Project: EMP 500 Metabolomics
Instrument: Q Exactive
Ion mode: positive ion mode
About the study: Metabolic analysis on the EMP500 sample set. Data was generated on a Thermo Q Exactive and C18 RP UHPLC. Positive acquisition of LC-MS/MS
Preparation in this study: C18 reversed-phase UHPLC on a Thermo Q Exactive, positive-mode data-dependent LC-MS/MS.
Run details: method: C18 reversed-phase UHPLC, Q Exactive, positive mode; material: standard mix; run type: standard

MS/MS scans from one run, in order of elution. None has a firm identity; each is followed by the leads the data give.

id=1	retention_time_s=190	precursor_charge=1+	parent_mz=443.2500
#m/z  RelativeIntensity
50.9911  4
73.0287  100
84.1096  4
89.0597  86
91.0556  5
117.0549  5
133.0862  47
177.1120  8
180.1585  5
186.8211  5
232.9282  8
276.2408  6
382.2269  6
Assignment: Low-mass fragments fit 133.0862 C6H13O3+, 89.0597 C4H9O2+, 73.0287 C3H5O2+. Often a marker: 133.0862 (polyethylene glycol unit), 89.0597 (polyethylene glycol unit); isomers are possible.

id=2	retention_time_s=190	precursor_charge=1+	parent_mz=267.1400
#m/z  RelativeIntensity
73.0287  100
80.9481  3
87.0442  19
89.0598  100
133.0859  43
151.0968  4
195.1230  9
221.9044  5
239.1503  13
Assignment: Low-mass fragments fit 89.0598 C4H9O2+, 87.0442 C4H7O2+, 73.0287 C3H5O2+. Often a marker: 89.0598 (polyethylene glycol unit); isomers are possible.

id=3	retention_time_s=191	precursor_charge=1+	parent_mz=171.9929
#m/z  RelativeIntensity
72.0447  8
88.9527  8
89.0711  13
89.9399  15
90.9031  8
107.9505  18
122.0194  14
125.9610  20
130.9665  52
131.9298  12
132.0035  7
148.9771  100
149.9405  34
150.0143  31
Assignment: Likely inorganic or metal-containing ion. Confidence 0.80.

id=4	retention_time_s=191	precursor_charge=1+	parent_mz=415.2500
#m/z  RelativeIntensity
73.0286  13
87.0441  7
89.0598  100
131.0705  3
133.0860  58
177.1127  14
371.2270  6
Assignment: Tentative composition C22H39O5S+. This ion alone may not settle the call. Confidence 0.76.

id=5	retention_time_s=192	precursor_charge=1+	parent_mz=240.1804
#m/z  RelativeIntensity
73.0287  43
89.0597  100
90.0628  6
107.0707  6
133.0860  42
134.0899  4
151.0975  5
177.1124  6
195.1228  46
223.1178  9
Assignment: Neutral losses: C2H7N to 195.1228. [M+NH4]+ of C10H22O5; best candidate, uncertain: 3,6,9,12-Tetraoxatetradecan-1-ol, CCOCCOCCOCCOCCO. Likely class: Organooxygen compounds. Confidence 0.54.
Candidates for C10H22O5 [M+NH4]+, with the chance of each: 54% 3,6,9,12-Tetraoxatetradecan-1-ol, CCOCCOCCOCCOCCO | 46% not listed

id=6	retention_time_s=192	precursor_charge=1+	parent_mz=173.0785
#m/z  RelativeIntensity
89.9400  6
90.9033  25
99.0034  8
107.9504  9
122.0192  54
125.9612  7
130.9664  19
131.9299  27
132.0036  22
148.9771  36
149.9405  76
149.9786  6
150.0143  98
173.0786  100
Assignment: Tentative composition C6H14NaO4+. This scan alone may not settle the call. Some main peaks are unassigned, so the spectrum may be mixed.

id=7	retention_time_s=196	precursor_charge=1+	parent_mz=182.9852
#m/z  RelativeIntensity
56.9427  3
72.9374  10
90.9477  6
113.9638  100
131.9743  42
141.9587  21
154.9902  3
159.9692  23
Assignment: Likely inorganic or metal-containing ion. Confidence 0.80.

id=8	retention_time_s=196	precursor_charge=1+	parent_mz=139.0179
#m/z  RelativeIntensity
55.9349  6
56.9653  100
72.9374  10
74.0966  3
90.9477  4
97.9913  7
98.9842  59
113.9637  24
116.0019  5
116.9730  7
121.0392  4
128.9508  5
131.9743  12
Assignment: Likely inorganic or metal-containing ion. This scan alone may not settle the call. Confidence 0.78.

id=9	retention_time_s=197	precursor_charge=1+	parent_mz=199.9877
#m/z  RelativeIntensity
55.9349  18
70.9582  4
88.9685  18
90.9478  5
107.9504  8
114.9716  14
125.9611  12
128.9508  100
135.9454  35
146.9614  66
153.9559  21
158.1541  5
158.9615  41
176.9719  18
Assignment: Likely inorganic or metal-containing ion. Confidence 0.80.

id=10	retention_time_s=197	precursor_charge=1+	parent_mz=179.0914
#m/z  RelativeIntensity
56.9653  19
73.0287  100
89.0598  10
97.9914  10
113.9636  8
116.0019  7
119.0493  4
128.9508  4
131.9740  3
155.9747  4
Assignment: Main product ions: 89.0598 C4H9O2+, 73.0287 C3H5O2+. Tentative composition C7H15O5+. Confidence 0.63.
Candidates for C7H14O5 [M+H]+, with the chance of each: 40% 2-[2-(2-hydroxyethoxy)ethoxy]ethyl formate, O=COCCOCCOCCO | 60% not listed

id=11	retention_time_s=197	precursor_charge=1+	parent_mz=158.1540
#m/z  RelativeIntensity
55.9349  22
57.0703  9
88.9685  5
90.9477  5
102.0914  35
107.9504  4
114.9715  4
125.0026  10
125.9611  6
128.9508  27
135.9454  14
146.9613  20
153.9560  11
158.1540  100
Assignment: Neutral losses: C4H8 to 102.0914. Ion C9H20NO+, likely [M+H]+ of C9H19NO; structure open.

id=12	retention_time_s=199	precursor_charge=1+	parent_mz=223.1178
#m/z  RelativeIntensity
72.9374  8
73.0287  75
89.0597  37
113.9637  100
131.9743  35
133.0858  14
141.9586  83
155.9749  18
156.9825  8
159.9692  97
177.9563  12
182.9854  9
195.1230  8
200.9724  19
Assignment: Main product ions: 195.1230 C8H19O5+, 133.0858 C6H13O3+, 89.0597 C4H9O2+, 73.0287 C3H5O2+. Ion C9H19O6+, likely [M+H]+ of C9H18O6; structure open. Some main peaks are unassigned, so the spectrum may be mixed.

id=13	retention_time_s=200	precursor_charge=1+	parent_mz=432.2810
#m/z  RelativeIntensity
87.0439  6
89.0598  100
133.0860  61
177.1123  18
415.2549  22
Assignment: Neutral losses: NH3 to 415.2549. Likely Nonaethylene glycol, OCCOCCOCCOCCOCCOCCOCCOCCOCCO (C18H38O10, [M+NH4]+). Likely class: Organooxygen compounds. Confidence 0.88.
Candidates for C18H38O10 [M+NH4]+, with the chance of each: 88% Nonaethylene glycol, OCCOCCOCCOCCOCCOCCOCCOCCOCCO | 12% not listed

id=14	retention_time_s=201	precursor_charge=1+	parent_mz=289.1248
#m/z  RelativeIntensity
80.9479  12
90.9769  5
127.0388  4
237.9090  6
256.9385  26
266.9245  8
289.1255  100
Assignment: The ion is C11H22NaO7+. This ion alone may not settle the call.

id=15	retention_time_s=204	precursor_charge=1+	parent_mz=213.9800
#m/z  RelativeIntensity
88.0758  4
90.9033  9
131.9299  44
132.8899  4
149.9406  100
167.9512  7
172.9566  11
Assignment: Likely inorganic or metal-containing ion. Confidence 0.80.
